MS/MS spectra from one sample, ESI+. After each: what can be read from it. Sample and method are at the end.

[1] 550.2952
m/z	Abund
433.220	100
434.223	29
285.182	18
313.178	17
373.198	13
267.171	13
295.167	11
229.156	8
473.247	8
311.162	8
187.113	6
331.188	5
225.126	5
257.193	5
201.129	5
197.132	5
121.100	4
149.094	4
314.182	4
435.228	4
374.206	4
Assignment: [M+NH4]+ of C29H40O9; a weak lead is CC=C(C)C(=O)OC1C(C)=CC23OC2(CC(C)C3OC(C)=O)C(=O)C(C)C(OC(C)=O)C2C(C1O)C2(C)C or something close to it. Class: Prenol lipids. Confidence 0.51. Retention 375 s.
Assigned peaks: 473.247: C27H37O7+ (C2H7NO2 lost); 433.220: C24H33O7+; 373.198: C22H29O5+; 331.188: C20H27O4+; 313.178: C20H25O3+; 311.162: C20H23O3+; 295.167: C20H23O2+; 285.182: C19H25O2+; 229.156: C16H21O+; 225.126: C16H17O+; 201.129: C14H17O+; 197.132: C15H17+; 187.113: C13H15O+; 121.100: C9H13+

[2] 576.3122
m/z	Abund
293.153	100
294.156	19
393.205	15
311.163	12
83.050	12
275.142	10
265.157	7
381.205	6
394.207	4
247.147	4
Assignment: [M+NH4]+ of C31H42O9; a weak lead is CC=C(C)C(=O)OCC1(C)C2C3C=C(COC(C)=O)CC4(O)C(=O)C(C)=CC4C3(O)C(C)CC21OC(=O)C(C)C or something close to it. Class: Prenol lipids. Confidence 0.51. Retention 376 s.
Assigned peaks: 381.205: C24H29O4+; 311.163: C20H23O3+; 293.153: C20H21O2+; 275.142: C20H19O+; 265.157: C19H21O+; 247.147: C19H19+; 83.050: C5H7O+
Possible structures for C31H42O9 [M+NH4]+ (probability): CC=C(C)C(=O)OCC1(C)C2C3C=C(COC(C)=O)CC4(O)C(=O)C(C)=CC4C3(O)C(C)CC21OC(=O)C(C)C (18%); CC=C(C)C(=O)OC12CC(C)C3(O)C(C=C(COC(C)=O)CC4(O)C(=O)C(C)=CC43)C1C2(C)COC(=O)C(C)C (11%); none of these (71%)

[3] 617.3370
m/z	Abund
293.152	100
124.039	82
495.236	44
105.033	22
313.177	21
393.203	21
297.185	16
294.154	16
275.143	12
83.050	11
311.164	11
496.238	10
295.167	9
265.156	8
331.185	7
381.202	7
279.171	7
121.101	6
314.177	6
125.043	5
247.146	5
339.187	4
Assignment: Ion formula probably C33H49N2O9+. This ion alone may not settle the call. Confidence 0.60. Retention 376 s.
Assigned peaks: 495.236: C24H35N2O9+; 331.185: C15H27N2O6+; 311.164: C20H23O3+; 297.185: C20H25O2+; 275.143: C20H19O+; 124.039: C6H6NO2+; 121.101: C9H13+; 105.033: C7H5O+; 83.050: C5H7O+

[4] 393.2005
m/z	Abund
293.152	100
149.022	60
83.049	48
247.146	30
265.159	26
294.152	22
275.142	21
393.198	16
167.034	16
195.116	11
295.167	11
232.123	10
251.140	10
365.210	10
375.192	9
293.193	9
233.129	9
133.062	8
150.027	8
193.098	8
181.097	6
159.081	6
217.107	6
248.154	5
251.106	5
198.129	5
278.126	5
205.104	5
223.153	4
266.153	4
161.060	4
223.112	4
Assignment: Formula: undetermined. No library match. Retention 377 s.

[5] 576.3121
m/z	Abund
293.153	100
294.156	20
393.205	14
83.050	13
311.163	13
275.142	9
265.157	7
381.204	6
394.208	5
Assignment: [M+NH4]+ of C31H42O9; a weak lead is CC=C(C)C(=O)OCC1(C)C2C3C=C(COC(C)=O)CC4(O)C(=O)C(C)=CC4C3(O)C(C)CC21OC(=O)C(C)C or something close to it. Class: Prenol lipids. Confidence 0.51. Retention 377 s.
Assigned peaks: 381.204: C24H29O4+; 311.163: C20H23O3+; 293.153: C20H21O2+; 275.142: C20H19O+; 265.157: C19H21O+; 83.050: C5H7O+
Possible structures for C31H42O9 [M+NH4]+ (probability): CC=C(C)C(=O)OCC1(C)C2C3C=C(COC(C)=O)CC4(O)C(=O)C(C)=CC4C3(O)C(C)CC21OC(=O)C(C)C (18%); CC=C(C)C(=O)OC12CC(C)C3(O)C(C=C(COC(C)=O)CC4(O)C(=O)C(C)=CC43)C1C2(C)COC(=O)C(C)C (11%); none of these (71%)

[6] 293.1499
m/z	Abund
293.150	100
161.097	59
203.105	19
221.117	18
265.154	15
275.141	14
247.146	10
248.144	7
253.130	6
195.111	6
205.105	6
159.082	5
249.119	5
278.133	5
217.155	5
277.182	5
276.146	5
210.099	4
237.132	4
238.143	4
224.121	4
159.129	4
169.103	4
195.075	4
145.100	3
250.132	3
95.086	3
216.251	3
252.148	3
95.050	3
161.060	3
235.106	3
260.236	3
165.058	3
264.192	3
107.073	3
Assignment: Ion formula probably C20H21O2+. A better scan would help confirm this. Confidence 0.72. Retention 378 s.
Assigned peaks: 293.150: C20H21O2+ precursor; 275.141: C20H19O+ (H2O lost); 247.146: C19H19+ (CH2O2 lost); 203.105: C13H15O2+ (C7H6 lost); 169.103: C13H13+; 161.097: C11H13O+; 161.060: C10H9O2+; 145.100: C11H13+; 95.086: C7H11+; 95.050: C6H7O+

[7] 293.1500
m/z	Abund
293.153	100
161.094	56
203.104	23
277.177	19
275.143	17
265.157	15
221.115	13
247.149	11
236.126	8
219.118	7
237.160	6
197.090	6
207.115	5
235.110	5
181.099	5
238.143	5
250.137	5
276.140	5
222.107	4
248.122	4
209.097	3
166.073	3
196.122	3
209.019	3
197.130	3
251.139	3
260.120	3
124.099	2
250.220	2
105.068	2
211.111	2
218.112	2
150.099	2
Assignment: Ion formula probably C20H21O2+. A better scan would help confirm this. Confidence 0.70. Retention 379 s.
Assigned peaks: 293.153: C20H21O2+ precursor; 275.143: C20H19O+ (H2O lost); 265.157: C19H21O+ (CO lost); 247.149: C19H19+ (CH2O2 lost); 235.110: C17H15O+ (C3H6O lost); 219.118: C17H15+ (C3H6O2 lost); 211.111: C15H15O+ (C5H6O lost); 209.097: C15H13O+ (C5H8O lost); 207.115: C16H15+ (C4H6O2 lost); 203.104: C13H15O2+ (C7H6 lost); 197.130: C15H17+ (C5H4O2 lost); 181.099: C14H13+; 161.094: C11H13O+; 105.068: C8H9+

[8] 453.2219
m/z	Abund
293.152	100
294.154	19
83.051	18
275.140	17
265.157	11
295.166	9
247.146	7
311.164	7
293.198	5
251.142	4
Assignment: Formula candidates: C22H33N2O8+ 0.09. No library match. Retention 380 s.

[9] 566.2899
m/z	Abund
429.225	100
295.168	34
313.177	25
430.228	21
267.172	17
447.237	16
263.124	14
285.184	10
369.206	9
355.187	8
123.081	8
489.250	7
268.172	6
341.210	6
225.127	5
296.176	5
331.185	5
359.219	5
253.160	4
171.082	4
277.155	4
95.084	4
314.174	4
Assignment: Likely formula C29H40O10 ([M+NH4]+, ion C29H44NO10+). A better scan would help confirm this. Confidence 0.75. Retention 380 s.
Assigned peaks: 489.250: C27H37O8+ (C2H7NO2 lost); 447.237: C25H35O7+; 429.225: C25H33O6+; 369.206: C23H29O4+; 359.219: C22H31O4+; 355.187: C22H27O4+; 341.210: C22H29O3+; 314.174: C19H24NO3+; 313.177: C20H25O3+; 295.168: C20H23O2+; 285.184: C19H25O2+; 267.172: C19H23O+; 253.160: C18H21O+; 225.127: C16H17O+; 171.082: C12H11O+; 123.081: C8H11O+; 95.084: C7H11+

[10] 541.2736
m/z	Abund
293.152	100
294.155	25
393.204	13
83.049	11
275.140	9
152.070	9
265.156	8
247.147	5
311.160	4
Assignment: Ion formula probably C31H41O8+. Confidence 0.70. Retention 381 s.
Assigned peaks: 393.204: C25H29O4+; 311.160: C20H23O3+; 293.152: C20H21O2+; 275.140: C20H19O+; 265.156: C19H21O+; 247.147: C19H19+; 83.049: C5H7O+
Possible structures (probability): CC=C(C)C(=O)OCC1(C)C2C3C=C(COC(C)=O)CC4(O)C(=O)C(C)=CC4C3(O)C(C)CC21OC(=O)C(C)C as [M+H-H2O]+ (9%); CC=C(C)C(=O)OC12CC(C)C3(O)C(C=C(COC(C)=O)CC4(O)C(=O)C(C)=CC43)C1C2(C)COC(=O)C(C)C as [M+H-H2O]+ (6%); CC=C(C)C(=O)OCC1(C)C2C3C=C(COC(C)=O)C=C4C(=O)C(C)=CC4C3(O)C(C)CC21OC(=O)C(C)C as [M+H]+ (in silico) (4%); none of these (81%)

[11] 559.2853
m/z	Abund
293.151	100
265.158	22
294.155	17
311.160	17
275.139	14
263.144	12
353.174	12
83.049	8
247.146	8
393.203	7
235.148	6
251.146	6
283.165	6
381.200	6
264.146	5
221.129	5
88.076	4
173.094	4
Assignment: Likely formula C31H42O9 ([M+H]+, ion C31H43O9+). Class: Prenol lipids. Confidence 0.89. Retention 381 s.
Assigned peaks: 393.203: C25H29O4+; 353.174: C22H25O4+; 311.160: C20H23O3+; 293.151: C20H21O2+; 275.139: C20H19O+; 265.158: C19H21O+; 263.144: C19H19O+; 251.146: C11H23O6+; 247.146: C19H19+; 235.148: C18H19+; 173.094: C12H13O+; 83.049: C5H7O+
Possible structures for C31H42O9 [M+H]+ (probability): CC=C(C)C(=O)OCC1(C)C2C3C=C(COC(C)=O)CC4(O)C(=O)C(C)=CC4C3(O)C(C)CC21OC(=O)C(C)C (18%); CC=C(C)C(=O)OC12CC(C)C3(O)C(C=C(COC(C)=O)CC4(O)C(=O)C(C)=CC43)C1C2(C)COC(=O)C(C)C (9%); none of these (73%)

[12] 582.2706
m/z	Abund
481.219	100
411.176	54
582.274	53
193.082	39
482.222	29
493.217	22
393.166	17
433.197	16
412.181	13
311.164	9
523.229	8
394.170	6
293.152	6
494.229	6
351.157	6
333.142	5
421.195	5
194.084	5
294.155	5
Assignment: Formula candidates: C27H45NNaO9S+ 0.08. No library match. Retention 382 s.

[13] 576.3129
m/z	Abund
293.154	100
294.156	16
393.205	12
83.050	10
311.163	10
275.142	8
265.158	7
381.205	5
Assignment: [M+NH4]+ of C31H42O9; a weak lead is CC=C(C)C(=O)OCC1(C)C2C3C=C(COC(C)=O)CC4(O)C(=O)C(C)=CC4C3(O)C(C)CC21OC(=O)C(C)C or something close to it. Class: Prenol lipids. Confidence 0.51. Retention 383 s.
Assigned peaks: 381.205: C24H29O4+; 311.163: C20H23O3+; 293.154: C20H21O2+; 275.142: C20H19O+; 265.158: C19H21O+; 83.050: C5H7O+
Possible structures for C31H42O9 [M+NH4]+ (probability): CC=C(C)C(=O)OCC1(C)C2C3C=C(COC(C)=O)CC4(O)C(=O)C(C)=CC4C3(O)C(C)CC21OC(=O)C(C)C (18%); CC=C(C)C(=O)OC12CC(C)C3(O)C(C=C(COC(C)=O)CC4(O)C(=O)C(C)=CC43)C1C2(C)COC(=O)C(C)C (11%); none of these (71%)

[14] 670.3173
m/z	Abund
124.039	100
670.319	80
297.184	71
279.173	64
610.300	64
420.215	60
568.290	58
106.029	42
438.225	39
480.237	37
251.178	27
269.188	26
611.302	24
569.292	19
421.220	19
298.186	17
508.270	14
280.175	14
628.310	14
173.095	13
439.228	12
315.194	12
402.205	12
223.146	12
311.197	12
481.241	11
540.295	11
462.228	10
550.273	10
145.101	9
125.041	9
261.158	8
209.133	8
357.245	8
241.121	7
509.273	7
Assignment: [M+H]+ of C36H47NO11; a weak lead is C=C1CC(OC(C)=O)C(OC(=O)c2cccnc2)C(C)(C)C=CC(C)C(=O)C2(OC(C)=O)CC(C)C(OC(=O)C(C)C)C2C1OC(C)=O or something close to it. Confidence 0.50. Retention 384 s.
Assigned peaks: 670.319: C36H48NO11+ precursor; 628.310: C34H46NO10+ (C2H2O lost); 610.300: C34H44NO9+ (C2H4O2 lost); 568.290: C32H42NO8+; 550.273: C32H40NO7+; 540.295: C31H42NO7+; 508.270: C30H38NO6+; 480.237: C28H34NO6+; 438.225: C26H32NO5+; 420.215: C26H30NO4+; 402.205: C26H28NO3+; 315.194: C20H27O3+; 311.197: C21H27O2+; 297.184: C20H25O2+; 279.173: C20H23O+; 269.188: C19H25O+; 251.178: C19H23+; 241.121: C16H17O2+; 223.146: C17H19+; 209.133: C16H17+; 173.095: C12H13O+; 145.101: C11H13+; 124.039: C6H6NO2+; 106.029: C6H4NO+
Possible structures for C36H47NO11 [M+H]+ (probability): C=C1CC(OC(C)=O)C(OC(=O)c2cccnc2)C(C)(C)C=CC(C)C(=O)C2(OC(C)=O)CC(C)C(OC(=O)C(C)C)C2C1OC(C)=O (24%); Esulatin M, (rel)-, C=C1C(OC(=O)C(C)C)CC(OC(=O)c2cccnc2)C(C)(C)C=CC(C)C(=O)C2(OC(C)=O)CC(C)C(OC(C)=O)C2C1OC(C)=O (9%); none of these (67%)

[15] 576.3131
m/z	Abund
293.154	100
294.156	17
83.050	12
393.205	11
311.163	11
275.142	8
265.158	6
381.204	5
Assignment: [M+NH4]+ of C31H42O9; a weak lead is CC=C(C)C(=O)OCC1(C)C2C3C=C(COC(C)=O)CC4(O)C(=O)C(C)=CC4C3(O)C(C)CC21OC(=O)C(C)C or something close to it. Class: Prenol lipids. Confidence 0.51. Retention 384 s.
Assigned peaks: 381.204: C24H29O4+; 311.163: C20H23O3+; 293.154: C20H21O2+; 275.142: C20H19O+; 265.158: C19H21O+; 83.050: C5H7O+
Possible structures for C31H42O9 [M+NH4]+ (probability): CC=C(C)C(=O)OCC1(C)C2C3C=C(COC(C)=O)CC4(O)C(=O)C(C)=CC4C3(O)C(C)CC21OC(=O)C(C)C (18%); CC=C(C)C(=O)OC12CC(C)C3(O)C(C=C(COC(C)=O)CC4(O)C(=O)C(C)=CC43)C1C2(C)COC(=O)C(C)C (11%); none of these (71%)

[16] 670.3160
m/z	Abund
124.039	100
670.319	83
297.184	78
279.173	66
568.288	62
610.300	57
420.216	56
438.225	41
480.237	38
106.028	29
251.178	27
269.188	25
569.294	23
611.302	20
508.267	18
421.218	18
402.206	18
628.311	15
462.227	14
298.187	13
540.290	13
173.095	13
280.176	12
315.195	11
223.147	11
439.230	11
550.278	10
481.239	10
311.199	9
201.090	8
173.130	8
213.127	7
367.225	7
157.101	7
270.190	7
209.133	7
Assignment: Likely formula C36H47NO11 ([M+H]+, ion C36H48NO11+). A better scan would help confirm this. Confidence 0.72. Retention 385 s.
Assigned peaks: 670.319: C36H48NO11+ precursor; 628.311: C34H46NO10+ (C2H2O lost); 610.300: C34H44NO9+ (C2H4O2 lost); 568.288: C32H42NO8+; 550.278: C32H40NO7+; 540.290: C31H42NO7+; 508.267: C30H38NO6+; 438.225: C26H32NO5+; 420.216: C26H30NO4+; 402.206: C26H28NO3+; 367.225: C24H31O3+; 315.195: C20H27O3+; 311.199: C21H27O2+; 297.184: C20H25O2+; 279.173: C20H23O+; 269.188: C19H25O+; 251.178: C19H23+; 223.147: C17H19+; 213.127: C15H17O+; 209.133: C16H17+; 201.090: C13H13O2+; 173.130: C13H17+; 173.095: C12H13O+; 157.101: C12H13+; 124.039: C6H6NO2+; 106.028: C6H4NO+
Possible structures for C36H47NO11 [M+H]+ (probability): C=C1CC(OC(C)=O)C(OC(=O)c2cccnc2)C(C)(C)C=CC(C)C(=O)C2(OC(C)=O)CC(C)C(OC(=O)C(C)C)C2C1OC(C)=O (21%); Esulatin M, (rel)-, C=C1C(OC(=O)C(C)C)CC(OC(=O)c2cccnc2)C(C)(C)C=CC(C)C(=O)C2(OC(C)=O)CC(C)C(OC(C)=O)C2C1OC(C)=O (8%); none of these (71%)

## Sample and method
Acquired on: Maxis II q-TOF
Preparation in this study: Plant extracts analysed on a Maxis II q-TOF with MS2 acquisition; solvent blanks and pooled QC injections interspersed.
Run type: pooled QC
Data set: Various plant parts
